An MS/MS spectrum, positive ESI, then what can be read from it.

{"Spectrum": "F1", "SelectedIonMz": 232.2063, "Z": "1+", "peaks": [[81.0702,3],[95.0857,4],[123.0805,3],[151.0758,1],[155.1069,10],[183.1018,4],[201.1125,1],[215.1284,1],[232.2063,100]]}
Small ions: 95.0857 C7H11+, 81.0702 C6H9+. Formula: undetermined. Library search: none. RT 506 s.

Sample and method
Source given for the study: environmental samples
MS platform: Q-Exactive
Study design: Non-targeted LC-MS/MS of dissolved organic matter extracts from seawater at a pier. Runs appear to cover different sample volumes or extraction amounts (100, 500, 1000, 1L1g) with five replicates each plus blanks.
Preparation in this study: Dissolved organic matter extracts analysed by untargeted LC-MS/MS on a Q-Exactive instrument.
Method: Q-Exactive LC-MS/MS
Material: seawater dissolved organic matter extract
Project: DOM Scripps Pier - 02162016
Accession: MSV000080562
